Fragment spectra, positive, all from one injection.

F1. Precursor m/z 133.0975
(70.0655 100) [C4H8N+ (CH5NO2 lost)]
(71.0689 4)
(74.0240 8) [C2H4NO2+ (C3H9N lost)]
(87.0554 4)
(88.0395 2)
(115.0869 8) [C5H11N2O+ (H2O lost)]
(116.0709 52) [C5H10NO2+ (NH3 lost)]
(117.0742 3)
(133.0976 2) [C5H13N2O2+ (precursor)]
Interpretation: [M+H]+ of C5H12N2O2, probably Ornithine, NCCCC(N)C(=O)O. Class: Carboxylic acids and derivatives. Confidence 0.82. Retention time: 0.6 min.
Ranked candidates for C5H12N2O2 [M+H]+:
- Ornithine, NCCCC(N)C(=O)O, p=0.82
- none of these, p=0.18

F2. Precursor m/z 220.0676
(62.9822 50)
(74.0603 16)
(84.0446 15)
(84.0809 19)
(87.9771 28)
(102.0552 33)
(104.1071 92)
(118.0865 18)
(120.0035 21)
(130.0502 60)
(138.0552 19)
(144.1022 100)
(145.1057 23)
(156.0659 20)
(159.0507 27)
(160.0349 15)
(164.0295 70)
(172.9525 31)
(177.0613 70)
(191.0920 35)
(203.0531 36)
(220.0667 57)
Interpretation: Mass differences fit HNCO to 177.0613. Small ions: 138.0552 C7H8NO2+, 102.0552 C4H8NO2+, 84.0809 C5H10N+, 84.0446 C4H6NO+, 74.0603 C3H8NO+. Possible markers: 84.0809 (lysine or pipecolate immonium), 84.0446 (glutamate or glutamine fragment). Retention time: 0.7 min.

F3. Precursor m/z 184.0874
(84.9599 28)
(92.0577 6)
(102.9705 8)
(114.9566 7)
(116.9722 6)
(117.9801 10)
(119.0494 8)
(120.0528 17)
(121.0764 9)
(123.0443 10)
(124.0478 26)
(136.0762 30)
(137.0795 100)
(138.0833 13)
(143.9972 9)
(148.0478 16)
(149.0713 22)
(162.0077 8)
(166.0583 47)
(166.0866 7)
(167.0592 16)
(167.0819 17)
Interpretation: Not annotated. Retention time: 1.0 min.

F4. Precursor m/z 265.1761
(57.9335 2)
(62.0201 3)
(72.0448 3)
(90.0551 48) [C3H8NO2+]
(98.0238 3)
(99.1014 3)
(103.0756 5) [C5H11O2+]
(116.0344 8) [C4H6NO3+]
(124.0759 4)
(164.9442 3)
(184.0973 12) [C9H14NO3+ (C2H11NO2 lost)]
(202.1079 24) [C9H16NO4+ (C2H9NO lost)]
(203.1118 3)
(220.1182 100) [C9H18NO5+ (C2H7N lost)]
(221.1216 8)
Interpretation: Likely formula C11H21NO5 ([M+NH4]+, ion C11H25N2O5+). Class: Carboxylic acids and derivatives. Confidence 0.83. Retention time: 1.9 min.
Ranked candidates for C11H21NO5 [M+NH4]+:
- CCOC(=O)CCNC(=O)C(O)C(C)(C)CO, p=0.18
- CCOCC(C)(C)C(O)C(=O)NCCC(=O)O, p=0.04
- none of these, p=0.78

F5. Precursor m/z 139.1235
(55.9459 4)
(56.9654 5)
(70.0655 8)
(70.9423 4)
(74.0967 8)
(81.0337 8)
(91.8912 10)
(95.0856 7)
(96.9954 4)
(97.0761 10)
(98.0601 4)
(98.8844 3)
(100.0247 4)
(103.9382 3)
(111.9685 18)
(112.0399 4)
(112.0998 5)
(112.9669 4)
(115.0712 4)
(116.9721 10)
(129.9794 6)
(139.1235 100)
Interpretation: Best ion formula, uncertain: C8H15N2+. This spectrum alone may not be enough to confirm it. Retention time: 2.2 min.

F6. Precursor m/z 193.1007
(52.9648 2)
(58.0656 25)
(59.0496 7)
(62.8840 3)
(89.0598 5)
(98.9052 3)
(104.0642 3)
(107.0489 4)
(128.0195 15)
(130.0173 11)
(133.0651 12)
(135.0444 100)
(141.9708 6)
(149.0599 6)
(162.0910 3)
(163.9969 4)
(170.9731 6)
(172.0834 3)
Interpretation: Small ions: 59.0496 C3H7O+, 58.0656 C3H8N+. Retention time: 3.0 min.

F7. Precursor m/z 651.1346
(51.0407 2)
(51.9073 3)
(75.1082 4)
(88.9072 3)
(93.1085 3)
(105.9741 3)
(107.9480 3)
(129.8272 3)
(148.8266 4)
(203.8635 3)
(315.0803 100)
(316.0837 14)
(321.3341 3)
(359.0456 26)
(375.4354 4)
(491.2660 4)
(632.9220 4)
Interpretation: Ranked ion formulas (unconfirmed): C32H27O15+ (score 0.22, explains 34%). Retention time: 3.0 min.

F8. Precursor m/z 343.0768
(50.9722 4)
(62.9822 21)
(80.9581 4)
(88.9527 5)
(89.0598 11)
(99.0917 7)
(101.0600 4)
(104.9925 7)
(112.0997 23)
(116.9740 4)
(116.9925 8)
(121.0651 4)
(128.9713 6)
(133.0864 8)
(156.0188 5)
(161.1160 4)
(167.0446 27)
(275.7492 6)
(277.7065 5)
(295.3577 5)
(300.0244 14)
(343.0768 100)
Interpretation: Mass differences fit C6H8O6 to 167.0446. Small ions: 133.0864 C6H13O3+, 121.0651 C8H9O+, 101.0600 C5H9O2+, 99.0917 C5H11N2+, 89.0598 C4H9O2+. Possible markers: 133.0864 (polyethylene glycol unit), 89.0598 (polyethylene glycol unit). Retention time: 3.9 min.

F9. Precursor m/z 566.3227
(64.9777 3)
(74.0364 2)
(81.0702 2)
(86.0966 16) [C5H12N+]
(90.9767 7)
(104.1071 100) [C5H14NO+]
(125.0006 2)
(146.9822 16) [C2H5NaO4P+]
(158.9642 3)
(184.0740 26)
(226.9516 11)
(267.8077 3)
(273.1963 3)
(274.1099 2)
(311.3840 3)
(507.2495 18) [C25H41NaO7P+ (C3H9N lost)]
(508.2517 7)
(566.3218 4) [C28H50NNaO7P+ (precursor)]
Interpretation: Likely formula C28H50NO7P ([M+Na]+, ion C28H50NNaO7P+). Confidence 0.95. Retention time: 6.0 min.

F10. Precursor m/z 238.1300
(59.0607 26) [C2H7N2+]
(70.0654 29) [C4H8N+]
(72.0808 24) [C4H10N+]
(89.0599 100)
(112.0874 25) [C5H10N3+]
(121.1016 31)
(122.0713 27) [C6H8N3+]
(123.0807 78)
(124.0877 28) [C6H10N3+]
(133.0864 35)
(135.1174 36)
(146.0603 75)
(147.0682 65)
(151.0979 35) [C7H11N4+ (C3H5NO2 lost)]
(154.0724 32) [C5H8N5O+ (C5H8O lost)]
(159.0666 29) [C8H7N4+ (C2H9NO2 lost)]
(179.1069 32)
(192.1246 26) [C9H14N5+ (CH2O2 lost)]
(194.1398 25) [C9H16N5+ (CO2 lost)]
(198.0780 31)
(211.1232 35)
(223.1484 24)
Interpretation: Best ion formula, uncertain: C10H16N5O2+. Another ion of the same compound would help confirm this. Confidence 0.68. Retention time: 7.8 min.

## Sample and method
Organism or sample type: Rattus norvegicus
Instrument: Q Exactive
Sample: sex: male
Title: Nicotine Feeding Response Metabolomics
